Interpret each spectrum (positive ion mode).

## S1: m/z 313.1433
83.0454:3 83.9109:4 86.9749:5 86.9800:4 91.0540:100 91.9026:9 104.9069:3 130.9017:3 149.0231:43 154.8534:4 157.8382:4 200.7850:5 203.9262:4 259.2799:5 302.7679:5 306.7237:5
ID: Likely Benzyl butyl phthalate, CCCCOC(=O)c1ccccc1C(=O)OCc1ccccc1 or a close isomer (C19H20O4, [M+H]+). Class: Benzene and substituted derivatives. Observed at 709 s.
Structure candidates for C19H20O4 [M+H]+, most likely first: 0.27 Benzyl butyl phthalate, CCCCOC(=O)c1ccccc1C(=O)OCc1ccccc1; 0.03 1-O-benzyl 2-O-(2-methylpropyl) benzene-1,2-dicarboxylate, CC(C)COC(=O)c1ccccc1C(=O)OCc1ccccc1; 0.70 none of these
Assigned peaks: 149.0231 C8H5O3+; 91.0540 C7H7+

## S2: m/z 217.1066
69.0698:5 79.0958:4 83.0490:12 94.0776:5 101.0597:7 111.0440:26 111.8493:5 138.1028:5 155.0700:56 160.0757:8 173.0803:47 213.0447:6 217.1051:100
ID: Formula candidates: C10H17O5+ 0.72. If right, neutral C10H16O5, [M+H]+. If C10H17O5+: peaks explained: 173.0803 C8H13O4+, 155.0700 C8H11O3+, 111.0440 C6H7O2+, 101.0597 C5H9O2+, 83.0490 C5H7O+, 69.0698 C5H9+. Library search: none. Observed at 720 s.

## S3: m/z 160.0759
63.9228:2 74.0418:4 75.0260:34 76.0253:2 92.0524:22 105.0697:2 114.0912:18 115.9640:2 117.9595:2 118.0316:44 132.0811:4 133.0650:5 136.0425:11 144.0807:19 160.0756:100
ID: Ion formula C10H10NO+; adduct and structure open. This ion alone may not settle the call. Observed at 685 s.

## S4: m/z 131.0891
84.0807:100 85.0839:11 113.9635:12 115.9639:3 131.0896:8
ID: C6H12NO2+; most likely C6H11NO2 as [M+H]+. No structure assigned. Class: Carboxylic acids and derivatives. The selected precursor is its M+1 isotope peak. Observed at 686 s.

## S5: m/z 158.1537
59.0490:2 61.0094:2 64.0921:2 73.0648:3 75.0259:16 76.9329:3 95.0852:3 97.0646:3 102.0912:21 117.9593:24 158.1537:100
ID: C9H20NO+; most likely C9H19NO as [M+H]+. No structure assigned. Observed at 679 s.

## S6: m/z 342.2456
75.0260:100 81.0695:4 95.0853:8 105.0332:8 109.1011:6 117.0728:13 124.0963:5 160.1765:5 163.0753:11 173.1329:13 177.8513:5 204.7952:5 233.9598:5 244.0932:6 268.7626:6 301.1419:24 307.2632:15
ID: Formula candidates: C19H36NO2S+ 0.52. If right, neutral C19H35NO2S, [M+H]+. If C19H36NO2S+: assigned ions: 173.1329 C13H17+, 163.0753 C10H11O2+, 117.0728 C6H13S+, 109.1011 C8H13+, 105.0332 C7H5O+, 95.0853 C7H11+, 81.0695 C6H9+, 75.0260 C3H7S+. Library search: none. Observed at 683 s.

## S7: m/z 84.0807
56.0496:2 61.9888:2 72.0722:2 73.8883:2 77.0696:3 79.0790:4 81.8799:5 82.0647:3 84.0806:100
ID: C5H10N+; most likely C5H9N as [M+H]+. No structure assigned. Observed at 683 s.

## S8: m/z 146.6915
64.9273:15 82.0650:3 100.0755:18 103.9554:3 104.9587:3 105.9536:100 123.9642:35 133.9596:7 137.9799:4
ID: Likely inorganic or metal-containing ion. Observed at 740 s.

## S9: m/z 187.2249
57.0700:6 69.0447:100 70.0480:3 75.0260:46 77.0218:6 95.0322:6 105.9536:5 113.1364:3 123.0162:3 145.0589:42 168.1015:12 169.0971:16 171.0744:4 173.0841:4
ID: No formula scored well. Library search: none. Observed at 718 s.

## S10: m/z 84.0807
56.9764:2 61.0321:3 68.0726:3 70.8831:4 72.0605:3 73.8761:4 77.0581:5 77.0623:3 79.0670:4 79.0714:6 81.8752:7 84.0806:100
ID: Tentative composition C5H10N+. Observed at 725 s.

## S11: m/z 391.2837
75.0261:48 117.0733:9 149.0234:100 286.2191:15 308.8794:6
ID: Tentative composition C24H39O4+. Class: Benzene and substituted derivatives. Observed at 718 s.
Structure candidates for C24H38O4 [M+H]+, most likely first: 0.07 Diisooctyl phthalate, CC(C)CCCCCOC(=O)c1ccccc1C(=O)OCCCCCC(C)C; 0.06 Dioctyl Phthalate, CCCCCCCCOC(=O)c1ccccc1C(=O)OCCCCCCCC; 0.05 Di-n-2-propylpentylphthalate, CCCC(CCC)COC(=O)c1ccccc1C(=O)OCC(CCC)CCC; 0.82 none of these
Assigned peaks: 149.0234 C8H5O3+

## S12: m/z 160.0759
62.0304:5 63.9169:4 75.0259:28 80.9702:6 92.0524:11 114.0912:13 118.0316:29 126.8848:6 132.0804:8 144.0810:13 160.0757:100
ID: Mass differences fit CO to 132.0804. By mass alone: 144.0810 C10H10N+, 132.0804 C9H10N+. No formula scored well. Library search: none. Observed at 739 s.

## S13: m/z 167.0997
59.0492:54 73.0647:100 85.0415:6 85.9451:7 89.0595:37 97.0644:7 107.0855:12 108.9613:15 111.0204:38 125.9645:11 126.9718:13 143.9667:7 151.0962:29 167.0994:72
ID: No formula scored well. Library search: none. Observed at 690 s.

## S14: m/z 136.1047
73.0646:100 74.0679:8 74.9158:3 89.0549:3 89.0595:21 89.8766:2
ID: Likely 2-(2-Ethoxyethoxy)ethanol, CCOCCOCCO (C6H14O3, [M+H]+). Class: Organooxygen compounds. The selected precursor is its M+1 isotope peak. Observed at 717 s.

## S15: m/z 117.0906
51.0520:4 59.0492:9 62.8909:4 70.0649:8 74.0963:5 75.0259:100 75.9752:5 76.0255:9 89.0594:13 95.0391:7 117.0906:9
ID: Ion formula C6H13O2+; adduct and structure open. This ion alone may not settle the call. Some main peaks are unassigned, so the spectrum may be mixed. Observed at 697 s.

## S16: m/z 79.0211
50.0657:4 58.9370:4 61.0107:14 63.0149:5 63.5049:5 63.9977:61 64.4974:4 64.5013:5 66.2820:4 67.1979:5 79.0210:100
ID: Likely Dimethyl sulfoxide, C[S+](C)[O-] (C2H6OS, [M+H]+). Class: Sulfoxides. Observed at 691 s.
Structure candidates for C2H6OS [M+H]+, most likely first: 0.88 Dimethyl sulfoxide, C[S+](C)[O-]; 0.04 2-Mercaptoethanol, OCCS; 0.08 none of these
Assigned peaks: 79.0210 precursor; 61.0107 C2H5S+

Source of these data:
Listed for the study as a whole: Aspergillaceae sp., Meruliaceae sp.
Mass spectrometer: Q Exactive Plus
Preparation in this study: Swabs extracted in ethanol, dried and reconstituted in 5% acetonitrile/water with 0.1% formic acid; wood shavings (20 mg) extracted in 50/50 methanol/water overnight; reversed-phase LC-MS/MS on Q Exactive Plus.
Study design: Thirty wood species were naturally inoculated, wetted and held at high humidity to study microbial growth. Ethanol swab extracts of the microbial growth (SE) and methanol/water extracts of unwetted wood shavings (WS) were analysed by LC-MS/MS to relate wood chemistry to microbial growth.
Sample metadata: extract: 50/50 methanol/water; material: unwetted wood shavings
Project: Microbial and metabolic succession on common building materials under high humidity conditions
Tags: metabolomics, built environment, wood
